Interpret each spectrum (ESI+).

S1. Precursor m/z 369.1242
x=95.049, rel_int=11, id=C6H7O+; x=152.062, rel_int=13, id=C12H8+•; x=153.070, rel_int=13, id=C12H9+; x=233.036, rel_int=17, id=C12H10O3P+; x=251.045, rel_int=7; x=327.077, rel_int=100, id=C18H16O4P+ loss of C3H6; x=369.123, rel_int=15, id=precursor
Best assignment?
Tentatively diphenyl (4-propan-2-ylphenyl) phosphate, CC(C)c1ccc(OP(=O)(Oc2ccccc2)Oc2ccccc2)cc1 or a related isomer (C21H21O4P, [M+H]+). RT = 452 s.
Possible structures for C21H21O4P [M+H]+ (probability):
2-Isopropylphenyl diphenyl phosphate, CC(C)c1ccccc1OP(=O)(Oc1ccccc1)Oc1ccccc1, p=30%
diphenyl (4-propan-2-ylphenyl) phosphate, CC(C)c1ccc(OP(=O)(Oc2ccccc2)Oc2ccccc2)cc1, p=19%
diphenyl (3-propan-2-ylphenyl) phosphate, CC(C)c1cccc(OP(=O)(Oc2ccccc2)Oc2ccccc2)c1, p=3%
not listed, p=48%

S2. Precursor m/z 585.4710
x=55.054, rel_int=27, id=C4H7+; x=57.070, rel_int=7, id=C4H9+; x=67.054, rel_int=62, id=C5H7+; x=69.070, rel_int=38, id=C5H9+; x=71.049, rel_int=8, id=C4H7O+; x=79.054, rel_int=21, id=C6H7+; x=81.070, rel_int=92, id=C6H9+; x=83.085, rel_int=23, id=C6H11+; x=85.065, rel_int=10, id=C5H9O+; x=91.054, rel_int=12, id=C7H7+; x=93.070, rel_int=34, id=C7H9+; x=95.085, rel_int=87, id=C7H11+; x=97.101, rel_int=17, id=C7H13+; x=105.070, rel_int=13, id=C8H9+; x=107.085, rel_int=22, id=C8H11+; x=109.101, rel_int=47, id=C8H13+; x=119.085, rel_int=15, id=C9H11+; x=121.101, rel_int=26, id=C9H13+; x=123.117, rel_int=20, id=C9H15+; x=133.101, rel_int=13, id=C10H13+; x=135.116, rel_int=18, id=C10H15+; x=137.132, rel_int=11, id=C10H17+; x=147.117, rel_int=12, id=C11H15+; x=149.132, rel_int=9, id=C11H17+; x=151.148, rel_int=7, id=C11H19+; x=161.132, rel_int=15, id=C12H17+; x=165.127, rel_int=7, id=C11H17O+; x=217.195, rel_int=7, id=C16H25+; x=235.204, rel_int=13; x=243.210, rel_int=7, id=C18H27+; x=253.216, rel_int=15, id=C16H29O2+; x=261.221, rel_int=22, id=C18H29O+; x=279.231, rel_int=100, id=C18H31O2+; x=297.242, rel_int=72, id=C18H33O3+; x=315.252, rel_int=7, id=C18H35O4+; x=567.462, rel_int=26, id=C34H63O6+ loss of H2O
Best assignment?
Ion formula probably C34H65O7+. RT = 461 s

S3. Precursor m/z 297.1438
x=55.018, rel_int=4, id=C3H3O+; x=55.054, rel_int=14, id=C4H7+; x=57.070, rel_int=4, id=C4H9+; x=60.044, rel_int=4, id=C2H6NO+; x=67.054, rel_int=42, id=C5H7+; x=69.070, rel_int=23, id=C5H9+; x=79.054, rel_int=12, id=C6H7+; x=81.070, rel_int=42, id=C6H9+; x=83.085, rel_int=8, id=C6H11+; x=84.081, rel_int=53, id=C5H10N+; x=85.065, rel_int=9, id=C5H9O+; x=86.096, rel_int=6, id=C5H12N+; x=93.070, rel_int=13, id=C7H9+; x=95.085, rel_int=38, id=C7H11+; x=97.065, rel_int=6, id=C6H9O+; x=97.101, rel_int=8, id=C7H13+; x=105.070, rel_int=5, id=C8H9+; x=107.085, rel_int=10, id=C8H11+; x=109.101, rel_int=18, id=C8H13+; x=119.085, rel_int=4, id=C9H11+; x=121.101, rel_int=12, id=C9H13+; x=123.117, rel_int=9, id=C9H15+; x=126.055, rel_int=34, id=C6H8NO2+; x=126.091, rel_int=6, id=C7H12NO+; x=130.086, rel_int=11, id=C6H12NO2+; x=133.101, rel_int=4, id=C10H13+; x=135.117, rel_int=5, id=C10H15+; x=137.132, rel_int=5, id=C10H17+; x=145.101, rel_int=3, id=C11H13+; x=147.116, rel_int=6, id=C11H15+; x=243.209, rel_int=4; x=255.133, rel_int=5, id=C12H19N2O4+ loss of C2H2O; x=261.221, rel_int=13; x=279.202, rel_int=3; x=279.231, rel_int=50; x=297.144, rel_int=100, id=precursor
Identity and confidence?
Ion formula probably C14H21N2O5+. RT = 462 s.
Possible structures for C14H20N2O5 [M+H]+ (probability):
CC(=O)NC(CCCCn1ccc(=O)c(O)c1C)C(=O)O (in silico), p=9%
CC(=O)NC(CCCCn1cc(O)c(=O)cc1C)C(=O)O (in silico), p=4%
not listed, p=87%

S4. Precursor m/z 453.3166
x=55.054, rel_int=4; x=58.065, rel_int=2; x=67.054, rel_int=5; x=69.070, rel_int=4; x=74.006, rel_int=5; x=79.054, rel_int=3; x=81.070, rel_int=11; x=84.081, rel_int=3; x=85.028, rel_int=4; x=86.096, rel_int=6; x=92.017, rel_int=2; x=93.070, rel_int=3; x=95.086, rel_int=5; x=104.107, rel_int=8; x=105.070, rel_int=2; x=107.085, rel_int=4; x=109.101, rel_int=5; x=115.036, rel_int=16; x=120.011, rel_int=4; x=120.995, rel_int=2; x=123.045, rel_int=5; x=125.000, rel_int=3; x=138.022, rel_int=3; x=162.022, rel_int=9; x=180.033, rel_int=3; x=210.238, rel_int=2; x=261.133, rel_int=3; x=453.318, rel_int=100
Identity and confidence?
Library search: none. No confident formula. Low-mass fragments fit 109.101 C8H13+, 107.085 C8H11+, 105.070 C8H9+, 104.107 C5H14NO+, 95.086 C7H11+, 93.070 C7H9+, 86.096 C5H12N+, 85.028 C4H5O2+, 84.081 C5H10N+, 81.070 C6H9+, 79.054 C6H7+, 69.070 C5H9+, 67.054 C5H7+, 58.065 C3H8N+, 55.054 C4H7+. Often a marker: 104.107 (choline), 86.096 (leucine or isoleucine immonium), 84.081 (lysine or pipecolate immonium); isomers are possible. RT = 451 s

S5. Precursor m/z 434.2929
x=55.054, rel_int=6, id=C4H7+; x=57.034, rel_int=23, id=C3H5O+; x=57.070, rel_int=26, id=C4H9+; x=61.011, rel_int=5, id=C2H5S+; x=67.054, rel_int=13, id=C5H7+; x=69.070, rel_int=6, id=C5H9+; x=71.085, rel_int=15, id=C5H11+; x=74.006, rel_int=18, id=C2H4NS+; x=75.044, rel_int=9, id=C3H7O2+; x=76.021, rel_int=10, id=C2H6NS+; x=81.070, rel_int=12, id=C6H9+; x=83.085, rel_int=5, id=C6H11+; x=85.101, rel_int=9, id=C6H13+; x=89.005, rel_int=29, id=C3H5OS+; x=95.085, rel_int=16, id=C7H11+; x=105.000, rel_int=5, id=C3H5O2S+; x=106.065, rel_int=8, id=C7H8N+; x=107.016, rel_int=23, id=C3H7O2S+; x=112.999, rel_int=9; x=114.037, rel_int=8, id=C5H8NS+; x=120.011, rel_int=53, id=C3H6NO2S+; x=120.996, rel_int=5, id=C3H5O3S+; x=122.027, rel_int=24, id=C3H8NO2S+; x=132.048, rel_int=14, id=C5H10NOS+; x=133.032, rel_int=8, id=C5H9O2S+; x=150.058, rel_int=6, id=C5H12NO2S+; x=160.042, rel_int=19, id=C6H10NO2S+; x=169.026, rel_int=13; x=178.053, rel_int=24, id=C6H12NO3S+; x=179.037, rel_int=100, id=C6H11O4S+; x=196.063, rel_int=73, id=C6H14NO4S+; x=256.263, rel_int=11, id=C16H34NO+; x=313.271, rel_int=8; x=326.268, rel_int=28, id=C19H36NO3+; x=358.240, rel_int=68, id=C19H36NO3S+ loss of C3H8O2; x=434.287, rel_int=8
Identity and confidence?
Tentatively CCCCCCCCCCCCCCCC(=O)NC(CSCC(O)CO)C(=O)O or a related isomer (C22H43NO5S, [M+H]+). RT = 455 s.
Possible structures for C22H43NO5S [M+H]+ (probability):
CCCCCCCCCCCCCCCC(=O)NC(CSCC(O)CO)C(=O)O, p=50%
CCCCCCCCCCCCCCCC(=O)NC(CSC(CO)CO)C(=O)O, p=9%
not listed, p=41%

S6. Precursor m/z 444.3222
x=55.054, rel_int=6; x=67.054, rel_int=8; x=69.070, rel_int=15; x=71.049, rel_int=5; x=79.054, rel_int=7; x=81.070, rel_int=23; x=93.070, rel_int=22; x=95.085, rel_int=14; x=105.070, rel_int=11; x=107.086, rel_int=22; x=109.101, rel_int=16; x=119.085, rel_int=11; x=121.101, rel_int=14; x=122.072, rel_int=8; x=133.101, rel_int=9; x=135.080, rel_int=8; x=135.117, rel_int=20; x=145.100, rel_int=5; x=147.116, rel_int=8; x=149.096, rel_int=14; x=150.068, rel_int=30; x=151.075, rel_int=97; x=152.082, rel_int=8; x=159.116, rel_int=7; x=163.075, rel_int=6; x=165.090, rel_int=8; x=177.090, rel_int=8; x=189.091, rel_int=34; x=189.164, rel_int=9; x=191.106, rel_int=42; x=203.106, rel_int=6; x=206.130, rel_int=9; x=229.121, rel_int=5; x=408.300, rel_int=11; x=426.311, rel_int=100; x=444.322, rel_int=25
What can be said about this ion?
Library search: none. Formula candidates: C26H42N3O3+ 0.70. Top candidate: [M+H]+ of C26H41N3O3. Assuming C26H42N3O3+: assigned ions: 426.311 C26H40N3O2+, 408.300 C26H38N3O+, 229.121 C15H17O2+, 203.106 C13H15O2+, 191.106 C12H15O2+, 189.164 C14H21+, 189.091 C12H13O2+, 177.090 C11H13O2+, 165.090 C10H13O2+, 163.075 C10H11O2+, 159.116 C12H15+, 152.082 C7H10N3O+, 151.075 C9H11O2+, 149.096 C10H13O+, 147.116 C11H15+, 145.100 C11H13+, 135.117 C10H15+, 135.080 C9H11O+, 133.101 C10H13+, 121.101 C9H13+, 119.085 C9H11+, 109.101 C8H13+, 107.086 C8H11+, 105.070 C8H9+, 95.085 C7H11+, 93.070 C7H9+, 81.070 C6H9+, 79.054 C6H7+, 71.049 C4H7O+, 69.070 C5H9+, 67.054 C5H7+, 55.054 C4H7+. Precursor loses H2O to 426.311. RT = 448 s

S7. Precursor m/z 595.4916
x=55.054, rel_int=36, id=C4H7+; x=57.070, rel_int=7, id=C4H9+; x=67.054, rel_int=74, id=C5H7+; x=69.070, rel_int=36, id=C5H9+; x=71.049, rel_int=8, id=C4H7O+; x=79.054, rel_int=32, id=C6H7+; x=81.070, rel_int=100, id=C6H9+; x=83.085, rel_int=23, id=C6H11+; x=85.065, rel_int=6, id=C5H9O+; x=91.066, rel_int=8; x=93.070, rel_int=35, id=C7H9+; x=95.085, rel_int=92, id=C7H11+; x=97.065, rel_int=7, id=C6H9O+; x=97.101, rel_int=14, id=C7H13+; x=99.080, rel_int=4, id=C6H11O+; x=105.070, rel_int=18, id=C8H9+; x=107.085, rel_int=20, id=C8H11+; x=109.101, rel_int=41, id=C8H13+; x=111.080, rel_int=6, id=C7H11O+; x=119.085, rel_int=12, id=C9H11+; x=121.101, rel_int=26, id=C9H13+; x=123.117, rel_int=11, id=C9H15+; x=131.085, rel_int=7, id=C10H11+; x=133.101, rel_int=13, id=C10H13+; x=135.117, rel_int=13, id=C10H15+; x=137.132, rel_int=6, id=C10H17+; x=145.101, rel_int=6, id=C11H13+; x=147.117, rel_int=12, id=C11H15+; x=149.132, rel_int=6, id=C11H17+; x=159.116, rel_int=6, id=C12H15+; x=161.132, rel_int=11, id=C12H17+; x=165.126, rel_int=4, id=C11H17O+; x=179.143, rel_int=4, id=C12H19O+; x=261.221, rel_int=14, id=C18H29O+; x=279.231, rel_int=21, id=C18H31O2+; x=595.492, rel_int=86, id=precursor
Annotation?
Ion formula probably C36H67O6+. RT = 468 s

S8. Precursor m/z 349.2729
x=55.054, rel_int=5, id=C4H7+; x=57.070, rel_int=4, id=C4H9+; x=67.054, rel_int=4, id=C5H7+; x=69.070, rel_int=10, id=C5H9+; x=71.049, rel_int=2, id=C4H7O+; x=79.054, rel_int=4, id=C6H7+; x=81.070, rel_int=9, id=C6H9+; x=83.085, rel_int=3, id=C6H11+; x=91.054, rel_int=2, id=C7H7+; x=91.061, rel_int=2; x=93.070, rel_int=5, id=C7H9+; x=95.085, rel_int=8, id=C7H11+; x=105.069, rel_int=2, id=C8H9+; x=107.085, rel_int=4, id=C8H11+; x=109.065, rel_int=11, id=C7H9O+; x=109.101, rel_int=4, id=C8H13+; x=119.085, rel_int=3, id=C9H11+; x=121.101, rel_int=3, id=C9H13+; x=123.080, rel_int=52, id=C8H11O+; x=135.080, rel_int=4, id=C9H11O+; x=137.096, rel_int=4, id=C9H13O+; x=179.143, rel_int=36, id=C12H19O+; x=293.211, rel_int=10, id=C18H29O3+ loss of C4H8; x=331.262, rel_int=2, id=C22H35O2+ loss of H2O; x=349.272, rel_int=100, id=precursor
Annotation?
Tentatively 12,15-Epoxy-13,14-dimethyleicosa-10,12,14-trienoic acid, CCCCCc1oc(C=CCCCCCCCCC(=O)O)c(C)c1C or a related isomer (C22H36O3, [M+H]+). RT = 454 s.
Possible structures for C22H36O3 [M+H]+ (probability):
12,15-Epoxy-13,14-dimethyleicosa-10,12,14-trienoic acid, CCCCCc1oc(C=CCCCCCCCCC(=O)O)c(C)c1C, p=54%
not listed, p=46%

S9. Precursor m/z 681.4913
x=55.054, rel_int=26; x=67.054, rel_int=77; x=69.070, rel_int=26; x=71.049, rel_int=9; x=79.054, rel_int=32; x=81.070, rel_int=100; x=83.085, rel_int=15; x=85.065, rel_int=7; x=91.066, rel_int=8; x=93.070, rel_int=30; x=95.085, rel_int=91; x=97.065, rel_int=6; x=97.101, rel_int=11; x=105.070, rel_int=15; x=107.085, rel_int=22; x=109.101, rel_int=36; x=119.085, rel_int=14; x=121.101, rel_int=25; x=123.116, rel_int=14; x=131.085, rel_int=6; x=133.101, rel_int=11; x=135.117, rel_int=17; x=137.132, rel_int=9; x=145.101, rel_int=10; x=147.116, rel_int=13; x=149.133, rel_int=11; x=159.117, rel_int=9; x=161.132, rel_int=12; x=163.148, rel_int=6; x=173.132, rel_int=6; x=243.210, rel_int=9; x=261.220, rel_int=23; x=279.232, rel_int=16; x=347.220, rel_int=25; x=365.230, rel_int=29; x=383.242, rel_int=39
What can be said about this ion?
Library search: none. Formula candidates: C39H69O9+ 0.81. Top candidate: [M+H]+ of C39H68O9. Assuming C39H69O9+: fragment formulas: 383.242 C21H35O6+, 365.230 C21H33O5+, 347.220 C21H31O4+, 279.232 C18H31O2+, 261.220 C18H29O+, 243.210 C18H27+, 173.132 C13H17+, 163.148 C12H19+, 161.132 C12H17+, 159.117 C12H15+, 149.133 C11H17+, 147.116 C11H15+, 145.101 C11H13+, 137.132 C10H17+, 135.117 C10H15+, 133.101 C10H13+, 131.085 C10H11+, 123.116 C9H15+, 121.101 C9H13+, 119.085 C9H11+, 109.101 C8H13+, 107.085 C8H11+, 105.070 C8H9+, 97.101 C7H13+, 97.065 C6H9O+, 95.085 C7H11+, 93.070 C7H9+, 85.065 C5H9O+, 83.085 C6H11+, 81.070 C6H9+, 79.054 C6H7+, 71.049 C4H7O+, 69.070 C5H9+, 67.054 C5H7+, 55.054 C4H7+. RT = 460 s

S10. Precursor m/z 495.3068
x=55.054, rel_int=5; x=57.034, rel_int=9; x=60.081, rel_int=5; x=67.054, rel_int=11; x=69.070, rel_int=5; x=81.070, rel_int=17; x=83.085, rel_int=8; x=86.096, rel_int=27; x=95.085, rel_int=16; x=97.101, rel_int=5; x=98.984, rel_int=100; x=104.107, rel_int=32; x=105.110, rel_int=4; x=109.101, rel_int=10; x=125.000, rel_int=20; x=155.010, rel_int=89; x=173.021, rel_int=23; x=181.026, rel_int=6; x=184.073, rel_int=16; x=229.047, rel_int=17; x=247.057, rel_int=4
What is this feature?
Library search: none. No confident formula. Low-mass fragments fit 109.101 C8H13+, 104.107 C5H14NO+, 95.085 C7H11+, 86.096 C5H12N+, 83.085 C6H11+, 81.070 C6H9+, 69.070 C5H9+, 67.054 C5H7+, 57.034 C3H5O+, 55.054 C4H7+. Often a marker: 104.107 (choline); isomers are possible. RT = 462 s

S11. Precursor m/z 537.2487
x=69.070, rel_int=1, id=C5H9+; x=77.052, rel_int=1; x=79.881, rel_int=1; x=81.070, rel_int=2, id=C6H9+; x=91.054, rel_int=1, id=C7H7+; x=93.070, rel_int=1, id=C7H9+; x=95.085, rel_int=2, id=C7H11+; x=115.010, rel_int=1; x=121.895, rel_int=1; x=145.085, rel_int=1, id=C7H13O3+; x=183.820, rel_int=1; x=184.073, rel_int=1; x=301.311, rel_int=1; x=379.938, rel_int=1; x=391.189, rel_int=1, id=C25H27O4+; x=403.191, rel_int=1; x=404.199, rel_int=6; x=405.206, rel_int=8; x=417.209, rel_int=2, id=C30H27NO+•; x=418.216, rel_int=2, id=C30H28NO+; x=419.222, rel_int=10; x=425.779, rel_int=1; x=433.239, rel_int=3, id=C29H29N4+; x=448.946, rel_int=1; x=463.212, rel_int=4, id=C29H27N4O2+ loss of C3H6O2; x=464.219, rel_int=2, id=C29H28N4O2+•; x=477.227, rel_int=4, id=C30H29N4O2+ loss of C2H4O2; x=478.236, rel_int=11; x=519.233, rel_int=1; x=537.249, rel_int=100, id=precursor
Annotation?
Likely formula C32H32N4O4 ([M+H]+, ion C32H33N4O4+). Class: Tetrapyrroles and derivatives. RT = 452 s.
Possible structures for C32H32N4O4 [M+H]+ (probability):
C=Cc1c(C)c2cc3cc(C)c(cc4nc(cc5nc(cc1[nH]2)C(C)=C5CCC(=O)O)C(CCC(=O)O)=C4C)[nH]3, p=26%
CCC1=C(C)C2=CC3=NC(=CC4=NC(=CC5=NC(=CC1=N2)C(C)=C5)C(C)=C4CCC(=O)O)C(CCC(=O)O)=C3C, p=12%
C=Cc1c(C)c2cc3nc(cc4[nH]c(cc5nc(cc1[nH]2)C(C)=C5CC)c(C)c4C(=O)O)C(CCC(=O)O)=C3C, p=3%
not listed, p=59%

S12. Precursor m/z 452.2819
x=55.054, rel_int=8, id=C4H7+; x=67.054, rel_int=15, id=C5H7+; x=69.070, rel_int=15, id=C5H9+; x=74.006, rel_int=34, id=C2H4NS+; x=79.054, rel_int=7, id=C6H7+; x=81.070, rel_int=40, id=C6H9+; x=83.085, rel_int=7, id=C6H11+; x=86.096, rel_int=7, id=C5H12N+; x=91.054, rel_int=4, id=C7H7+; x=92.016, rel_int=15, id=C2H6NOS+; x=93.070, rel_int=13, id=C7H9+; x=95.085, rel_int=28, id=C7H11+; x=104.107, rel_int=6, id=C5H14NO+; x=105.070, rel_int=5, id=C8H9+; x=107.085, rel_int=15, id=C8H11+; x=109.101, rel_int=19, id=C8H13+; x=116.016, rel_int=7, id=C4H6NOS+; x=119.085, rel_int=5, id=C9H11+; x=120.011, rel_int=28, id=C3H6NO2S+; x=120.995, rel_int=19, id=C3H5O3S+; x=121.101, rel_int=12, id=C9H13+; x=123.117, rel_int=11, id=C9H15+; x=125.000, rel_int=4; x=135.117, rel_int=8, id=C10H15+; x=138.022, rel_int=18, id=C3H8NO3S+; x=149.132, rel_int=10, id=C11H17+; x=162.022, rel_int=100, id=C5H8NO3S+; x=163.148, rel_int=5, id=C12H19+; x=180.032, rel_int=20, id=C5H10NO4S+; x=184.073, rel_int=4
Identity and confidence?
[M+H]+ of C25H41NO4S; best candidate, uncertain: CC(=O)NC(CS(=O)CC=C(C)CCC=C(C)CCC=C(C)CCC=C(C)C)C(=O)O. RT = 449 s.
Possible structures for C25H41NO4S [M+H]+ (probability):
CC(=O)NC(CS(=O)CC=C(C)CCC=C(C)CCC=C(C)CCC=C(C)C)C(=O)O, p=52%
not listed, p=48%

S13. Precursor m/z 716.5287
x=55.054, rel_int=14, id=C4H7+; x=67.054, rel_int=50, id=C5H7+; x=69.070, rel_int=19, id=C5H9+; x=71.049, rel_int=5, id=C4H7O+; x=79.054, rel_int=17, id=C6H7+; x=81.070, rel_int=70, id=C6H9+; x=83.085, rel_int=15, id=C6H11+; x=91.063, rel_int=7; x=93.070, rel_int=24, id=C7H9+; x=95.085, rel_int=61, id=C7H11+; x=97.101, rel_int=10, id=C7H13+; x=105.070, rel_int=9, id=C8H9+; x=107.085, rel_int=16, id=C8H11+; x=109.101, rel_int=32, id=C8H13+; x=111.080, rel_int=4, id=C7H11O+; x=119.085, rel_int=11, id=C9H11+; x=121.101, rel_int=16, id=C9H13+; x=123.117, rel_int=9, id=C9H15+; x=131.085, rel_int=7, id=C10H11+; x=133.101, rel_int=8, id=C10H13+; x=135.117, rel_int=14, id=C10H15+; x=137.132, rel_int=5, id=C10H17+; x=145.101, rel_int=7, id=C11H13+; x=147.116, rel_int=9, id=C11H15+; x=149.132, rel_int=6, id=C11H17+; x=161.132, rel_int=9, id=C12H17+; x=243.209, rel_int=7, id=C18H27+; x=261.221, rel_int=17, id=C18H29O+; x=279.231, rel_int=18, id=C18H31O2+; x=297.241, rel_int=6, id=C18H33O3+; x=347.221, rel_int=14, id=C21H31O4+; x=365.231, rel_int=30, id=C21H33O5+; x=383.242, rel_int=100, id=C21H35O6+
Which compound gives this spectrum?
Ion formula probably C39H74NO10+. RT = 461 s

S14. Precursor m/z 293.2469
x=55.018, rel_int=5, id=C3H3O+; x=55.054, rel_int=18, id=C4H7+; x=67.054, rel_int=84, id=C5H7+; x=69.070, rel_int=16, id=C5H9+; x=79.054, rel_int=20, id=C6H7+; x=81.070, rel_int=100, id=C6H9+; x=83.085, rel_int=9, id=C6H11+; x=91.054, rel_int=8, id=C7H7+; x=93.070, rel_int=18, id=C7H9+; x=95.049, rel_int=5, id=C6H7O+; x=95.085, rel_int=88, id=C7H11+; x=97.101, rel_int=9, id=C7H13+; x=99.080, rel_int=4, id=C6H11O+; x=101.059, rel_int=6, id=C5H9O2+; x=105.070, rel_int=10, id=C8H9+; x=107.085, rel_int=14, id=C8H11+; x=109.101, rel_int=39, id=C8H13+; x=119.085, rel_int=11, id=C9H11+; x=121.101, rel_int=16, id=C9H13+; x=123.117, rel_int=23, id=C9H15+; x=125.096, rel_int=8, id=C8H13O+; x=131.085, rel_int=5, id=C10H11+; x=133.101, rel_int=6, id=C10H13+; x=135.117, rel_int=10, id=C10H15+; x=137.132, rel_int=8, id=C10H17+; x=145.101, rel_int=5, id=C11H13+; x=147.117, rel_int=12, id=C11H15+; x=151.111, rel_int=7, id=C10H15O+; x=161.132, rel_int=10, id=C12H17+; x=165.127, rel_int=7, id=C11H17O+; x=173.132, rel_int=5; x=179.143, rel_int=6, id=C12H19O+; x=243.210, rel_int=13, id=C18H27+ loss of CH6O2; x=261.220, rel_int=14, id=C18H29O+ loss of CH4O; x=275.200, rel_int=6; x=293.247, rel_int=21, id=precursor
What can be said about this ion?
Tentatively the lipid FA 18:3 methyl ester (C19H32O2, [M+H]+). RT = 457 s

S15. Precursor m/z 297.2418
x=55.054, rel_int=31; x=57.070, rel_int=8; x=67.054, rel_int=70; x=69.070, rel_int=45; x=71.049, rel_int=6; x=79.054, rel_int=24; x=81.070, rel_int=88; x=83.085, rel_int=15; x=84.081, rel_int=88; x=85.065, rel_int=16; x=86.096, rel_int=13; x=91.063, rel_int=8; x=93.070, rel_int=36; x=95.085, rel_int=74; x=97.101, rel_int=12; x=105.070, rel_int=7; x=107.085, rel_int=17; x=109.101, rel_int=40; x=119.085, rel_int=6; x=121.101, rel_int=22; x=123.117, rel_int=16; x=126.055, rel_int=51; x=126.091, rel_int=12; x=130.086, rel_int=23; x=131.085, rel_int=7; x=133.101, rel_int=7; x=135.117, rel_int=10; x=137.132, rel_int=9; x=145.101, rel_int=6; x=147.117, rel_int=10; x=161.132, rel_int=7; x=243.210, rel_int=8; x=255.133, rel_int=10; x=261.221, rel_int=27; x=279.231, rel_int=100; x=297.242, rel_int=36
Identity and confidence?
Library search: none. No confident formula. Precursor loses H2O to 279.231, 2 H2O to 261.221. Low-mass fragments fit 137.132 C10H17+, 135.117 C10H15+, 123.117 C9H15+, 121.101 C9H13+, 109.101 C8H13+, 107.085 C8H11+, 97.101 C7H13+, 95.085 C7H11+, 93.070 C7H9+, 86.096 C5H12N+, 85.065 C5H9O+, 84.081 C5H10N+, 83.085 C6H11+, 81.070 C6H9+, 79.054 C6H7+, 71.049 C4H7O+, 69.070 C5H9+, 67.054 C5H7+, 57.070 C4H9+, 55.054 C4H7+. Often a marker: 84.081 (lysine or pipecolate immonium); isomers are possible. RT = 455 s

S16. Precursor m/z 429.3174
x=69.070, rel_int=2, id=C5H9+; x=81.070, rel_int=3, id=C6H9+; x=86.096, rel_int=1; x=93.070, rel_int=2, id=C7H9+; x=95.085, rel_int=2, id=C7H11+; x=97.886, rel_int=1; x=107.085, rel_int=2, id=C8H11+; x=115.036, rel_int=14, id=C3H8NaO3+; x=119.086, rel_int=1, id=C9H11+; x=137.060, rel_int=1, id=C8H9O2+; x=149.096, rel_int=15, id=C10H13O+; x=151.075, rel_int=3, id=C9H11O2+; x=184.154, rel_int=1; x=189.126, rel_int=2, id=C13H17O+; x=346.737, rel_int=1; x=402.254, rel_int=1; x=411.323, rel_int=2; x=429.317, rel_int=100, id=precursor
Which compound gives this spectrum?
Ion formula probably C22H46NaO6+. RT = 466 s

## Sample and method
Sample origin: Mus musculus
MS platform: Q Exactive
Genotype: wild type
Material: feces
Extract: 70% methanol
Dataset: BAAT knockout mouse metabolome
